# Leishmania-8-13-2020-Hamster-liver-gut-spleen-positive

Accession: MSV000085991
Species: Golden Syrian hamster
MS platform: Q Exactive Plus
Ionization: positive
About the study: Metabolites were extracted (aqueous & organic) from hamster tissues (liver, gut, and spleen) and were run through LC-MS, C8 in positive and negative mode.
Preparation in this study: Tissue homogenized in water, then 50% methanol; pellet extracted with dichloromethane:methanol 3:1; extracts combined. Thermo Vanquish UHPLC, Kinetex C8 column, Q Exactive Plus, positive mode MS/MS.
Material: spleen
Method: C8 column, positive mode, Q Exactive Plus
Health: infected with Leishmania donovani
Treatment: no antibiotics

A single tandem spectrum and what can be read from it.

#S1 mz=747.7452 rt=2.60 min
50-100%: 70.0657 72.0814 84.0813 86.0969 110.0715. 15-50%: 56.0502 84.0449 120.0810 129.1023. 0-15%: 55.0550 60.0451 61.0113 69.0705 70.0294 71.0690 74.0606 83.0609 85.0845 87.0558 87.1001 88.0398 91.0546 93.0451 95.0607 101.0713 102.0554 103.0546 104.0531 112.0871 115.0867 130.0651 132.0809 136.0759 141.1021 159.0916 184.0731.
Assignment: Candidate ion formulas, none certain: C52H95N2+ 0.11. Low-mass fragments fit 159.0916 C10H11N2+, 130.0651 C9H8N+, 120.0810 C8H10N+, 115.0867 C5H11N2O+, 103.0546 C8H7+, 102.0554 C4H8NO2+, 101.0713 C4H9N2O+, 93.0451 C5H5N2+, 91.0546 C7H7+, 88.0398 C3H6NO2+, 87.0558 C3H7N2O+, 86.0969 C5H12N+, 84.0813 C5H10N+, 84.0449 C4H6NO+, 83.0609 C4H7N2+, 74.0606 C3H8NO+, 72.0814 C4H10N+, 70.0657 C4H8N+, 70.0294 C3H4NO+, 69.0705 C5H9+, 60.0451 C2H6NO+, 56.0502 C3H6N+, 55.0550 C4H7+. Often a marker: 120.0810 (phenylalanine immonium), 84.0813 (lysine or pipecolate immonium), 84.0449 (glutamate or glutamine fragment); isomers are possible.
